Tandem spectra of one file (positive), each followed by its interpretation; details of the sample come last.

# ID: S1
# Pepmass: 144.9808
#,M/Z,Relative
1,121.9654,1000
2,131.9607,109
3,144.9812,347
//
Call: Reads as inorganic or metal-containing ion. (p = 0.80). It comes off at 591 s.

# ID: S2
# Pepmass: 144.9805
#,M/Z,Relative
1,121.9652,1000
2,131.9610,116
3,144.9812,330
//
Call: Reads as inorganic or metal-containing ion. (p = 0.80). It comes off at 592 s.

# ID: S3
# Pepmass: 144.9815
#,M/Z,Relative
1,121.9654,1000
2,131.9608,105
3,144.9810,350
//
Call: Reads as inorganic or metal-containing ion. (p = 0.80). It comes off at 596 s.

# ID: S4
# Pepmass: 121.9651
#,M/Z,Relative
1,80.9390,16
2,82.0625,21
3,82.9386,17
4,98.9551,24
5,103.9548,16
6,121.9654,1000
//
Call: Reads as inorganic or metal-containing ion. (p = 0.80). It comes off at 600 s.

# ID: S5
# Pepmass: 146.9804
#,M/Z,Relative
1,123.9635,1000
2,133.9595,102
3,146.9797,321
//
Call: Reads as inorganic or metal-containing ion. (p = 0.80). It comes off at 605 s.

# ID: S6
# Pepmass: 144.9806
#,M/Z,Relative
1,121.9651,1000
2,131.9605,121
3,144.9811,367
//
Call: Reads as inorganic or metal-containing ion. (p = 0.80). It comes off at 606 s.

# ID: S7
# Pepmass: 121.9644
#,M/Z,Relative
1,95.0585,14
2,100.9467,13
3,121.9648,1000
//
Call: Reads as inorganic or metal-containing ion. This scan alone may not settle the call. (p = 0.66). It comes off at 608 s.

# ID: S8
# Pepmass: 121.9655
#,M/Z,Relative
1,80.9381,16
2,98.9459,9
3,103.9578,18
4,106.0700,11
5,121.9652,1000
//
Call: Reads as inorganic or metal-containing ion. (p = 0.65). It comes off at 609 s.

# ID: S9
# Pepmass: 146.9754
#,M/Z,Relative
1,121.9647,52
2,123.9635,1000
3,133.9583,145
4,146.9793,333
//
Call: Reads as inorganic or metal-containing ion. (p = 0.80). It comes off at 615 s.

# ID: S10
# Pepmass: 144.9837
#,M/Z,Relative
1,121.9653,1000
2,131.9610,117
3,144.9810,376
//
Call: Best ion formula, uncertain: C5H2N2NaS+. This scan alone may not settle the call. Some main peaks are unassigned, so the spectrum may be mixed. It comes off at 616 s.

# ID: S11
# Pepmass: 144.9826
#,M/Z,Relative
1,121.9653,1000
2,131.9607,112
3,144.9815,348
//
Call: Reads as inorganic or metal-containing ion. (p = 0.80). It comes off at 618 s.

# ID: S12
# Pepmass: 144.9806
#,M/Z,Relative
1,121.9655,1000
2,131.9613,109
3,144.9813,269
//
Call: Reads as inorganic or metal-containing ion. (p = 0.80). It comes off at 621 s.

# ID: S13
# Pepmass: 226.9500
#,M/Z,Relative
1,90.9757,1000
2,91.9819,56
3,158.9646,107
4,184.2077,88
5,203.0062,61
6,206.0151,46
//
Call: Likely salt cluster ion: C3H3O6Na4+. This scan alone may not settle the call. (p = 0.85). It comes off at 622 s.

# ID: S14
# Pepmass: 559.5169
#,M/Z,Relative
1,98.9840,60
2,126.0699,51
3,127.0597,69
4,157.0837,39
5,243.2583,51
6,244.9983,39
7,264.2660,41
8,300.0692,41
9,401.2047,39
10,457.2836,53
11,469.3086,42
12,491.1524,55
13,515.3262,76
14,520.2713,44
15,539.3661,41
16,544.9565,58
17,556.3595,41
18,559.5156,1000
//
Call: Best ion formula, uncertain: C34H68N2NaO2+. Another ion of the same compound would help confirm this. It comes off at 624 s.

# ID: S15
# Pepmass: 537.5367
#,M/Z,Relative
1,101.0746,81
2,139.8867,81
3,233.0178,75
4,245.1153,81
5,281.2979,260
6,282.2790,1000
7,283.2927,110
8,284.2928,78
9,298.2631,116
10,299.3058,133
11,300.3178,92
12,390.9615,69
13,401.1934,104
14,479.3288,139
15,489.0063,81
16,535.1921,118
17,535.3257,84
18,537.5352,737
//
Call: Assigned ions: 299.3058 C18H39N2O+, 284.2928 C18H38NO+, 282.2790 C18H36NO+. Ion C34H69N2O2+, likely [M+H]+ of C34H68N2O2; structure open. (p = 0.73). It comes off at 625 s.
Candidates for C34H68N2O2 [M+H]+, with the chance of each: N-[2-(hexadecanoylamino)ethyl]hexadecanamide, CCCCCCCCCCCCCCCC(=O)NCCNC(=O)CCCCCCCCCCCCCCC: 0.31; 2-hexyl-N-[2-(2-hexyldecanoylamino)ethyl]decanamide, CCCCCCCCC(CCCCCC)C(=O)NCCNC(=O)C(CCCCCC)CCCCCCCC: 0.05; 2-[2-(hexadecanoylamino)ethyl]hexadecanamide, CCCCCCCCCCCCCCCC(=O)NCCC(CCCCCCCCCCCCCC)C(N)=O: 0.03; not listed: 0.61

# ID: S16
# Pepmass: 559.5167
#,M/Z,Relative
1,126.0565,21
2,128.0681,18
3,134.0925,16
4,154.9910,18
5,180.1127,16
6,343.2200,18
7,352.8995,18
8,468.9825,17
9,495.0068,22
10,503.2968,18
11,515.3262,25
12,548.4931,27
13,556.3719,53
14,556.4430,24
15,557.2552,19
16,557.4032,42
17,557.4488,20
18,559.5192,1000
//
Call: Best ion formula, uncertain: C34H68N2NaO2+. Another ion of the same compound would help confirm this. It comes off at 625 s.

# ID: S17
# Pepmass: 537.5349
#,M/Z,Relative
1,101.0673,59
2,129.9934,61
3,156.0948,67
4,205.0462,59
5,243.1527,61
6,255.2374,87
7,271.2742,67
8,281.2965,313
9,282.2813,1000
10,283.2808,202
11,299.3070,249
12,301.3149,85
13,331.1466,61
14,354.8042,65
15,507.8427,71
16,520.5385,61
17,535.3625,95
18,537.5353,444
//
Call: The ion is C34H69N2O2+. This scan alone may not settle the call. It comes off at 625 s.

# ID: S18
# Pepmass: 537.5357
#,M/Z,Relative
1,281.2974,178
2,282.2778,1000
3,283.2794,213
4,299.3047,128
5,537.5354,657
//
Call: [M+H]+ of C34H68N2O2; a weak lead is N-[2-(hexadecanoylamino)ethyl]hexadecanamide, CCCCCCCCCCCCCCCC(=O)NCCNC(=O)CCCCCCCCCCCCCCC or something close to it. This scan alone may not settle the call. (p = 0.63). It comes off at 626 s.
Candidates for C34H68N2O2 [M+H]+, with the chance of each: N-[2-(hexadecanoylamino)ethyl]hexadecanamide, CCCCCCCCCCCCCCCC(=O)NCCNC(=O)CCCCCCCCCCCCCCC: 0.63; not listed: 0.37

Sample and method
Organism or sample type: Homo sapiens
Instrument: maXis impact HD
This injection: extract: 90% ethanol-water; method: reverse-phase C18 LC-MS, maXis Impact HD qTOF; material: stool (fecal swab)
Project: American Gut Phase 1 - Metabolomics
MassIVE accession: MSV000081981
